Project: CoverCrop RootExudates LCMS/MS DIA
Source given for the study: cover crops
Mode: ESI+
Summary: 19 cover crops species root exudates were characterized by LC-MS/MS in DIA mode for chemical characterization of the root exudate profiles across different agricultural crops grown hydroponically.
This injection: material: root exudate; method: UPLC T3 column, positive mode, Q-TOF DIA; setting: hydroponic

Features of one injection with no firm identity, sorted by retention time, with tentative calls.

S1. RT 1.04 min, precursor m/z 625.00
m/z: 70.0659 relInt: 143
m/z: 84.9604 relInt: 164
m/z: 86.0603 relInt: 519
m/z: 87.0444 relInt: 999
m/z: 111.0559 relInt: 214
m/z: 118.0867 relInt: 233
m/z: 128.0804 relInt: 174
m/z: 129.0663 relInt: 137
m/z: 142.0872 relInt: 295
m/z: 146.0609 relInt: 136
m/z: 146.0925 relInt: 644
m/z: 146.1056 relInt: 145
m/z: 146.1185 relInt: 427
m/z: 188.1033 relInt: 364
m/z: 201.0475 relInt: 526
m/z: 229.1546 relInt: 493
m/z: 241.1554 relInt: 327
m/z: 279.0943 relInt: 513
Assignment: Reads as inorganic or metal-containing ion. This scan alone may not settle the call. (p = 0.78)

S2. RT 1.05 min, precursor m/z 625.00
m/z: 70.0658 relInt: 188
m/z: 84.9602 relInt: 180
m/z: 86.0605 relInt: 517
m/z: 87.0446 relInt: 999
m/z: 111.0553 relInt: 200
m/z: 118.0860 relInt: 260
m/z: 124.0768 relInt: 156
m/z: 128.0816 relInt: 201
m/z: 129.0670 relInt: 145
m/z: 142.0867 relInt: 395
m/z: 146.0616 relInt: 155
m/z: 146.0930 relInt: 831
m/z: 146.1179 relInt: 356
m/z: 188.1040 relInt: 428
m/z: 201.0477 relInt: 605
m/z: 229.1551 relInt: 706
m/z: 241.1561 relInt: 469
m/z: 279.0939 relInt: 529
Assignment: Reads as inorganic or metal-containing ion. This scan alone may not settle the call. (p = 0.78)

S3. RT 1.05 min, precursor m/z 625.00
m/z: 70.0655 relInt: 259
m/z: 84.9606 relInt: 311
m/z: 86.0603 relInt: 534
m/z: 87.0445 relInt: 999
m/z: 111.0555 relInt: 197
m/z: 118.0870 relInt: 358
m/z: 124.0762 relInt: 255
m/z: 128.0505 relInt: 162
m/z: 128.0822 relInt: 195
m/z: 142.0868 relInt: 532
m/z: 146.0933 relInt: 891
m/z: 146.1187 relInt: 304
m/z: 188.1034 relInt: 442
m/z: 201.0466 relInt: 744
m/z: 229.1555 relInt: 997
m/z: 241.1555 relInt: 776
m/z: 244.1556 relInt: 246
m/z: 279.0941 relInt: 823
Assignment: Reads as inorganic or metal-containing ion. This scan alone may not settle the call. (p = 0.78)

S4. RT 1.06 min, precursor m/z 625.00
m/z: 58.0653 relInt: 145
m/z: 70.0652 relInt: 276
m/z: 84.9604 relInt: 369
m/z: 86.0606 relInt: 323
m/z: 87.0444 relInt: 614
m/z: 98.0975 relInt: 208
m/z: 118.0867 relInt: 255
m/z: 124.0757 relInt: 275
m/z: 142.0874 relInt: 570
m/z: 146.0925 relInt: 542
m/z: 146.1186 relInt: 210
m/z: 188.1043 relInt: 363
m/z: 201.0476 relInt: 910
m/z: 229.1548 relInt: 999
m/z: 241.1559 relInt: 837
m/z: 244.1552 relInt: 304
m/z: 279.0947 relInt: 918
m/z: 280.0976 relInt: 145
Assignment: Reads as inorganic or metal-containing ion. This scan alone may not settle the call. (p = 0.78)

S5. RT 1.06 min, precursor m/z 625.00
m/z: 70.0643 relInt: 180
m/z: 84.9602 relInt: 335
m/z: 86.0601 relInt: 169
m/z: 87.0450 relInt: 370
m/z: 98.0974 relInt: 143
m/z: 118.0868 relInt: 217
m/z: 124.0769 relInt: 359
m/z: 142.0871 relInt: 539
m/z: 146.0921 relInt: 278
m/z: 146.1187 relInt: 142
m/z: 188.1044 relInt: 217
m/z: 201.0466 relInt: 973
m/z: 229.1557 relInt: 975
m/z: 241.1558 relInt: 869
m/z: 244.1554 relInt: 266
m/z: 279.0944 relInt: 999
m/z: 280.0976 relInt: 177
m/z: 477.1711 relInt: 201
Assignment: Reads as inorganic or metal-containing ion. This scan alone may not settle the call. (p = 0.78)

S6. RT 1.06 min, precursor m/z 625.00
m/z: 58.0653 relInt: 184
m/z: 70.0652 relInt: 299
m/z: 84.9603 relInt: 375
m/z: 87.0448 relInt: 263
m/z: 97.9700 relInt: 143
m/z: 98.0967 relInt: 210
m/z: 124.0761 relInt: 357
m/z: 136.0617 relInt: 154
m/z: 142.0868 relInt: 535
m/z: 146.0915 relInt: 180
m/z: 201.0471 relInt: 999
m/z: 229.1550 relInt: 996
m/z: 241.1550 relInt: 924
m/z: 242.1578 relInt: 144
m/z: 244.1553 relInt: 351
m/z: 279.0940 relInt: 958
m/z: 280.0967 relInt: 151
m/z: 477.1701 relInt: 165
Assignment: Reads as inorganic or metal-containing ion. This scan alone may not settle the call. (p = 0.78)

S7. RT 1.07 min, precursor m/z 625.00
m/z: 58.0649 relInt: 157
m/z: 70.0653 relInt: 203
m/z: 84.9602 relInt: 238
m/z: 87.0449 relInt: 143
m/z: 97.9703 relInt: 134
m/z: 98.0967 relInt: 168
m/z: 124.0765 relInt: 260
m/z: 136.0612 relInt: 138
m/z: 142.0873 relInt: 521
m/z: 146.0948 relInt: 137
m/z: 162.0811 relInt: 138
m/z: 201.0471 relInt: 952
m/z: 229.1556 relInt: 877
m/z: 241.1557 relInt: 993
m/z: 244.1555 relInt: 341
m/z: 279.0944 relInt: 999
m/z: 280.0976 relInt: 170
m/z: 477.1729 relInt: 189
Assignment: Reads as inorganic or metal-containing ion. This scan alone may not settle the call. (p = 0.78)

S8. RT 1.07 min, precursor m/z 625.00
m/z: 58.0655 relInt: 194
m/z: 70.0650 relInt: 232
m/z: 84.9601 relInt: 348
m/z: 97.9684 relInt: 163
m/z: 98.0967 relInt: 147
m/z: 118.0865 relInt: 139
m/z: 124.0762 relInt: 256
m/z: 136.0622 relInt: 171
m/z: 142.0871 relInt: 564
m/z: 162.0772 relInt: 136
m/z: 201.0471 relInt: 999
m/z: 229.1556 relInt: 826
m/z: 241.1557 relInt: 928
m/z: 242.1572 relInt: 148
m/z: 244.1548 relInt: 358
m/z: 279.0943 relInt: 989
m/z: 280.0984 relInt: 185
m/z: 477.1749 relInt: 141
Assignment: Reads as inorganic or metal-containing ion. This scan alone may not settle the call. (p = 0.78)

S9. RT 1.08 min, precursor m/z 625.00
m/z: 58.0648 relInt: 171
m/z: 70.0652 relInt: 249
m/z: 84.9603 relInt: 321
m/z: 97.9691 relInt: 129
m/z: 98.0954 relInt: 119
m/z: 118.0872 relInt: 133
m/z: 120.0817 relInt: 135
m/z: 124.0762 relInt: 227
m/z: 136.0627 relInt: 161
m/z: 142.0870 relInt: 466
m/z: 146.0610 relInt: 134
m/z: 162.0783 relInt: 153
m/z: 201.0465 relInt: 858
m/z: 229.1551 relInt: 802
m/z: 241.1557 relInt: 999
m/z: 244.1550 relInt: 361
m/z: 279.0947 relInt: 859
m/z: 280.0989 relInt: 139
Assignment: Reads as inorganic or metal-containing ion. This scan alone may not settle the call. (p = 0.78)

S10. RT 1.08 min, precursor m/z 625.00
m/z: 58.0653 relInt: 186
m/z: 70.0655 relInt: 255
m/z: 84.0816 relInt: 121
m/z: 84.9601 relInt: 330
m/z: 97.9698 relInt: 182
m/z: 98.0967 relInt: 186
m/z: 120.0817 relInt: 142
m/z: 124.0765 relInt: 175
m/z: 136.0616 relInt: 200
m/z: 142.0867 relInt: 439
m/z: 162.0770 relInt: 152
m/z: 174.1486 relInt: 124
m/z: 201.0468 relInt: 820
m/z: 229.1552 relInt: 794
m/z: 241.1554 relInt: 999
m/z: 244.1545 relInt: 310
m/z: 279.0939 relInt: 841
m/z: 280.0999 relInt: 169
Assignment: Reads as inorganic or metal-containing ion. This scan alone may not settle the call. (p = 0.78)

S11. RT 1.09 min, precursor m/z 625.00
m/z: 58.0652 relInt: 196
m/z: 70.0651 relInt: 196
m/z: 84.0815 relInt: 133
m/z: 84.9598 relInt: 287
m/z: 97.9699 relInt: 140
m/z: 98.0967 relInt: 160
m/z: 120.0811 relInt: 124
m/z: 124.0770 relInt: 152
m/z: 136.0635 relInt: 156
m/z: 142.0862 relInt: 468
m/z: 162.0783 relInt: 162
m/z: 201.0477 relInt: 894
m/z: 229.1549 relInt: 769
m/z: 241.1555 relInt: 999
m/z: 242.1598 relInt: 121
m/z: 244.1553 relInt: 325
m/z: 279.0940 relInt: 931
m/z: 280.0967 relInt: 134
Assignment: Reads as inorganic or metal-containing ion. This scan alone may not settle the call. (p = 0.78)

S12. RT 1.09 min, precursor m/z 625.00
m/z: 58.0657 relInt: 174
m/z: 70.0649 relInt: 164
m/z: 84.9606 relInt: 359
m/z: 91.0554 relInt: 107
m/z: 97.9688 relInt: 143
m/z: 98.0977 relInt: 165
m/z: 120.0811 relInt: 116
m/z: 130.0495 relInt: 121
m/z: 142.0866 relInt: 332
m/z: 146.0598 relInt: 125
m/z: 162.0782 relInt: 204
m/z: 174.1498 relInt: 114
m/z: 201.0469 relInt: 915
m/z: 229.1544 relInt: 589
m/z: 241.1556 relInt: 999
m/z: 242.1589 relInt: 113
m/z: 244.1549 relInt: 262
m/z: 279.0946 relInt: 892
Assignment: Reads as inorganic or metal-containing ion. This scan alone may not settle the call. (p = 0.78)

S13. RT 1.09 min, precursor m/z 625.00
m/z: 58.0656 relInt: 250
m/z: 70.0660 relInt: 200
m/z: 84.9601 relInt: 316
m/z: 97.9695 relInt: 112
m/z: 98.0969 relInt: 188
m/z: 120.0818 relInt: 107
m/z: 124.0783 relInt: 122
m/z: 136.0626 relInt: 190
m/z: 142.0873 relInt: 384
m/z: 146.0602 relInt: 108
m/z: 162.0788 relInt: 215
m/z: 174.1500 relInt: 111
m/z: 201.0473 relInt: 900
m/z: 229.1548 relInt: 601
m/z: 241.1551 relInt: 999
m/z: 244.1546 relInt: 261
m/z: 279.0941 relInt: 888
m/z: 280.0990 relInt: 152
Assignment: Reads as inorganic or metal-containing ion. This scan alone may not settle the call. (p = 0.78)

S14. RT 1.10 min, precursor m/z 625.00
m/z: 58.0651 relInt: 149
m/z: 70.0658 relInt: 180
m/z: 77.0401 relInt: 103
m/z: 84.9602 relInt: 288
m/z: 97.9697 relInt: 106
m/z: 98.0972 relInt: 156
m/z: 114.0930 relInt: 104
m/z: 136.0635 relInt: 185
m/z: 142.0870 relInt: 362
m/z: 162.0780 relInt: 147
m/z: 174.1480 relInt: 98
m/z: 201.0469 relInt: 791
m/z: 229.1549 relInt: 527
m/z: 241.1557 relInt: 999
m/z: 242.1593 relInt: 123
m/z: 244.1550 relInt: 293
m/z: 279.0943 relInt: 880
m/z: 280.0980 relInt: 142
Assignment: Reads as inorganic or metal-containing ion. This scan alone may not settle the call. (p = 0.78)

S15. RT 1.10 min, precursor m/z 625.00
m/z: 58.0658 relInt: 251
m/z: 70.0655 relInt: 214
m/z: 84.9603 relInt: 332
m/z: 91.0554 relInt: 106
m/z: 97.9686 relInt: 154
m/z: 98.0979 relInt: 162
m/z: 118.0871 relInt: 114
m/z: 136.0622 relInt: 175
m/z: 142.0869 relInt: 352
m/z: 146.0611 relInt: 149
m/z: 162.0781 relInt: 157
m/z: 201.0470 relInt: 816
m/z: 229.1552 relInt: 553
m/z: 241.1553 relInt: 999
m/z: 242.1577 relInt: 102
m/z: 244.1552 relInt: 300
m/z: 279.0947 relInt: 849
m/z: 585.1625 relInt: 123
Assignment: Reads as inorganic or metal-containing ion. This scan alone may not settle the call. (p = 0.78)
